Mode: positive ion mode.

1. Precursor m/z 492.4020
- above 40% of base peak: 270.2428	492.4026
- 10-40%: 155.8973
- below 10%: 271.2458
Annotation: Likely formula C28H55NO4 ([M+Na]+, ion C28H55NNaO4+). Class: Fatty Acyls. Another ion of the same compound would help confirm this. Eluted at 2275 s.
Peak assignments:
- m/z 492.4026 C28H55NNaO4+ (precursor)
- m/z 270.2428 C16H32NO2+

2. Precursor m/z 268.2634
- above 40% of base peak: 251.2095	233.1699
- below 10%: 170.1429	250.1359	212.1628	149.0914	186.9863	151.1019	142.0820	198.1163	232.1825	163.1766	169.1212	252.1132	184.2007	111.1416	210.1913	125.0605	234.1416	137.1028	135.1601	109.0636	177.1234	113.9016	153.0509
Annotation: The ion is C17H34NO+. A better scan would help confirm this. Much of the strong signal is not assigned to this ion. Eluted at 2282 s.

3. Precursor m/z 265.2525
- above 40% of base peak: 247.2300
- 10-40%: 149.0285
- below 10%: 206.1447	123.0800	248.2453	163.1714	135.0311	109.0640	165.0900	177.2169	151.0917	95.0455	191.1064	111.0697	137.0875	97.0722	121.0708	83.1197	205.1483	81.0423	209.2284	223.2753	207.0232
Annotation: The ion is C18H33O+. A better scan would help confirm this. Much of the strong signal is not assigned to this ion. Eluted at 2371 s.

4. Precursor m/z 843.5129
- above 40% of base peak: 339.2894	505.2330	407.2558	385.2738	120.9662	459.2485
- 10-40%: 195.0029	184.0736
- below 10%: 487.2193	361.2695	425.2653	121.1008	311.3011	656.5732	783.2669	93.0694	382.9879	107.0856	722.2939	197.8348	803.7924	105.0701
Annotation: Best ion formula, uncertain: C46H77NaO10P+. Eluted at 2361 s.
Peak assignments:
- m/z 385.2738 C25H37O3+
- m/z 361.2695 C21H38NaO3+
- m/z 339.2894 C21H39O3+
- m/z 195.0029 C3H9NaO6P+
- m/z 184.0736 C9H12O4+•
- m/z 121.1008 C9H13+

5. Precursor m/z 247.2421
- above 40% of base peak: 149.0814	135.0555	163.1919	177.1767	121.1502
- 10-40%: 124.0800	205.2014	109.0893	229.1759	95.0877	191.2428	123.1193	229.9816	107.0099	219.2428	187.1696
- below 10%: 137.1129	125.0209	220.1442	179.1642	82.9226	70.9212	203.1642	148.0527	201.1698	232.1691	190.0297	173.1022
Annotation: The ion is C18H31+. A better scan would help confirm this. Much of the strong signal is not assigned to this ion. Eluted at 2320 s.

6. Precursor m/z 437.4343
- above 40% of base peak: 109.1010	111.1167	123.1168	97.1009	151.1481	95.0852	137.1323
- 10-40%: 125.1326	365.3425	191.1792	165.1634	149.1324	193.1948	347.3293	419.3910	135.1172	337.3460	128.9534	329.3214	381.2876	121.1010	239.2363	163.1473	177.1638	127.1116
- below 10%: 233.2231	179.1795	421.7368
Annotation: Likely formula C29H56O2 ([M+H]+, ion C29H57O2+). Eluted at 2380 s.
Peak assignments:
- m/z 365.3425 C24H45O2+ loss of C5H12
- m/z 337.3460 C23H45O+
- m/z 239.2363 C16H31O+
- m/z 193.1948 C14H25+
- m/z 191.1792 C14H23+
- m/z 179.1795 C13H23+
- m/z 177.1638 C13H21+
- m/z 165.1634 C12H21+
- m/z 163.1473 C12H19+
- m/z 151.1481 C11H19+
- m/z 149.1324 C11H17+
- m/z 137.1323 C10H17+
- m/z 135.1172 C10H15+
- m/z 127.1116 C8H15O+
- m/z 125.1326 C9H17+
- m/z 123.1168 C9H15+
- m/z 121.1010 C9H13+
- m/z 111.1167 C8H15+
- m/z 109.1010 C8H13+
- m/z 97.1009 C7H13+
- m/z 95.0852 C7H11+

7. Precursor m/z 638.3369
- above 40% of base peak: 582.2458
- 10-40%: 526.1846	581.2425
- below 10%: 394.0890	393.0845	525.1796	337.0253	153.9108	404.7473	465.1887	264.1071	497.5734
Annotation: Best ion formula, uncertain: C33H54NO7P2+. Another ion of the same compound would help confirm this. Much of the strong signal is not assigned to this ion. Eluted at 2263 s.

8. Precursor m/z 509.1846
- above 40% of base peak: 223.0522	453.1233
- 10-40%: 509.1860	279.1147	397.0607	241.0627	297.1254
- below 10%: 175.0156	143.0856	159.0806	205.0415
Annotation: Reads as metal adduct ion. Eluted at 2203 s.

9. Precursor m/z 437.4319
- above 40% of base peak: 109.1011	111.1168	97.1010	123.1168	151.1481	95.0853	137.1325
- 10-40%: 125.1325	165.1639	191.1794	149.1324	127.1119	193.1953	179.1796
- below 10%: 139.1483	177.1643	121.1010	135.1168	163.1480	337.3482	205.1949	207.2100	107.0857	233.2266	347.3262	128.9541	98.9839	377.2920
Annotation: Likely formula C29H56O2 ([M+H]+, ion C29H57O2+). Eluted at 2284 s.
Peak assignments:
- m/z 233.2266 C17H29+
- m/z 207.2100 C15H27+
- m/z 205.1949 C15H25+
- m/z 193.1953 C14H25+
- m/z 191.1794 C14H23+
- m/z 179.1796 C13H23+
- m/z 177.1643 C13H21+
- m/z 165.1639 C12H21+
- m/z 163.1480 C12H19+
- m/z 151.1481 C11H19+
- m/z 149.1324 C11H17+
- m/z 139.1483 C10H19+
- m/z 137.1325 C10H17+
- m/z 135.1168 C10H15+
- m/z 127.1119 C8H15O+
- m/z 125.1325 C9H17+
- m/z 123.1168 C9H15+
- m/z 121.1010 C9H13+
- m/z 111.1168 C8H15+
- m/z 109.1011 C8H13+
- m/z 107.0857 C8H11+
- m/z 97.1010 C7H13+
- m/z 95.0853 C7H11+

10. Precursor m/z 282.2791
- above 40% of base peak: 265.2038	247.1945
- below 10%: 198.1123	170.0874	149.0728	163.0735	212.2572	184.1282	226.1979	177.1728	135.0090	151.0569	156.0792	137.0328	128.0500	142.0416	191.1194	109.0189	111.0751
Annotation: The ion is C18H36NO+. A better scan would help confirm this. Much of the strong signal is not assigned to this ion. Eluted at 2296 s.

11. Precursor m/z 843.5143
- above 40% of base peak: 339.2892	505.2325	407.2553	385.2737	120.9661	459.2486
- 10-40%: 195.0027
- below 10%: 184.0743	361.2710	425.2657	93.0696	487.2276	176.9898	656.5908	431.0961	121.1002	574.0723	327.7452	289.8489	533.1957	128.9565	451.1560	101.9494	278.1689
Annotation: Best ion formula, uncertain: C46H77NaO10P+. Eluted at 2302 s.
Peak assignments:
- m/z 385.2737 C25H37O3+
- m/z 361.2710 C21H38NaO3+
- m/z 339.2892 C21H39O3+
- m/z 195.0027 C3H9NaO6P+
- m/z 93.0696 C7H9+

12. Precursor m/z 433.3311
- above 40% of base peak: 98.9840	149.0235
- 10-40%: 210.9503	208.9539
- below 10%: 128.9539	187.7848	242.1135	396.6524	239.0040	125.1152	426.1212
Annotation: Best ion formula, uncertain: C27H45O4+. A better scan would help confirm this. Much of the strong signal is not assigned to this ion. Eluted at 2394 s.

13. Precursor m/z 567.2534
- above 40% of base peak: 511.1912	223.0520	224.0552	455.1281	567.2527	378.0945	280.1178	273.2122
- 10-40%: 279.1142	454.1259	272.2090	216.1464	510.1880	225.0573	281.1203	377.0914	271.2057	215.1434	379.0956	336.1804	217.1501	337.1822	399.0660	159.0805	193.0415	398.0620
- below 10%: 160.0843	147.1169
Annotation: Neutral losses: C4H8 to 511.1912. Low-mass fragments fit 147.1169 C11H15+. Formula: undetermined. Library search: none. Eluted at 2215 s.

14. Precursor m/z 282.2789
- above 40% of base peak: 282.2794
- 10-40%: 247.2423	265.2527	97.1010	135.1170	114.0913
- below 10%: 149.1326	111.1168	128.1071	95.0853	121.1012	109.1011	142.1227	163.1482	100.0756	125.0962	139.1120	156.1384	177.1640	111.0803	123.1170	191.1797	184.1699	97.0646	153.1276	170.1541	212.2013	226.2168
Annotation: A weak lead: FA 18:1 amide, C18H35NO, [M+H]+. Eluted at 2229 s.
Peak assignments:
- m/z 282.2794 C18H36NO+ (precursor)
- m/z 265.2527 C18H33O+ loss of NH3
- m/z 247.2423 C18H31+ loss of H2O + NH3
- m/z 226.2168 C14H28NO+ loss of C4H8
- m/z 212.2013 C13H26NO+ loss of C5H10
- m/z 184.1699 C11H22NO+ loss of C7H14
- m/z 170.1541 C10H20NO+
- m/z 156.1384 C9H18NO+
- m/z 153.1276 C10H17O+
- m/z 149.1326 C11H17+
- m/z 142.1227 C8H16NO+
- m/z 139.1120 C9H15O+
- m/z 135.1170 C10H15+
- m/z 128.1071 C7H14NO+
- m/z 125.0962 C8H13O+
- m/z 123.1170 C9H15+
- m/z 121.1012 C9H13+
- m/z 114.0913 C6H12NO+
- m/z 111.1168 C8H15+
- m/z 111.0803 C7H11O+
- m/z 109.1011 C8H13+
- m/z 100.0756 C5H10NO+
- m/z 97.1010 C7H13+
- m/z 97.0646 C6H9O+
- m/z 95.0853 C7H11+

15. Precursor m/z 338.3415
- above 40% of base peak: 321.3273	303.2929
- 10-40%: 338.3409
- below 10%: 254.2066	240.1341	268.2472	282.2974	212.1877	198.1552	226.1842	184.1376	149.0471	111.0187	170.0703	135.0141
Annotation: The ion is C22H44NO+. A better scan would help confirm this. Much of the strong signal is not assigned to this ion. Eluted at 2365 s.

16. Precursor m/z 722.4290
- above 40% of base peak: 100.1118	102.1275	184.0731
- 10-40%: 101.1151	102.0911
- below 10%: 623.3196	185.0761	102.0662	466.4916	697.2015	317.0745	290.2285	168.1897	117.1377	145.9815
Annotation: Low-mass fragments fit 102.1275 C6H16N+, 100.1118 C6H14N+. Formula: undetermined. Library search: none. Eluted at 2242 s.

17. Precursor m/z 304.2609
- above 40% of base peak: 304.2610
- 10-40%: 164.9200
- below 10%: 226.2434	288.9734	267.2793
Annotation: The ion is C18H35NNaO+. Another ion of the same compound would help confirm this. Eluted at 2379 s.

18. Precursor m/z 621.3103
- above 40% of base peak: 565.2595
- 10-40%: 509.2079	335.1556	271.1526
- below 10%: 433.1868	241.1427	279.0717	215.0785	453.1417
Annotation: The ion is C33H51O7P2+. A better scan would help confirm this. Eluted at 2261 s.

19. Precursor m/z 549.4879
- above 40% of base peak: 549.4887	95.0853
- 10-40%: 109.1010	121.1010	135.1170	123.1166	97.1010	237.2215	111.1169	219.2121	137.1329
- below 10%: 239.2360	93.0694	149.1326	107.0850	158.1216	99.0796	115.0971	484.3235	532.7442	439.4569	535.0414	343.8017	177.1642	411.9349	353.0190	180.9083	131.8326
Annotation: Likely formula C35H66O5 ([M+H-H2O]+, ion C35H65O4+). Eluted at 2403 s.
Peak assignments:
- m/z 549.4887 C35H65O4+ (precursor)
- m/z 239.2360 C16H31O+
- m/z 237.2215 C16H29O+
- m/z 177.1642 C13H21+
- m/z 149.1326 C11H17+
- m/z 137.1329 C10H17+
- m/z 135.1170 C10H15+
- m/z 123.1166 C9H15+
- m/z 121.1010 C9H13+
- m/z 111.1169 C8H15+
- m/z 109.1010 C8H13+
- m/z 107.0850 C8H11+
- m/z 99.0796 C6H11O+
- m/z 97.1010 C7H13+
- m/z 95.0853 C7H11+
- m/z 93.0694 C7H9+

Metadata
Species: Homo sapiens
Instrument: LTQ Orbitrap Velos
Material: Calu-3 2B4 cells
Treatment: icMERS-CoV infection
Method: lipidomics, positive mode
Time: 7 hours
Study: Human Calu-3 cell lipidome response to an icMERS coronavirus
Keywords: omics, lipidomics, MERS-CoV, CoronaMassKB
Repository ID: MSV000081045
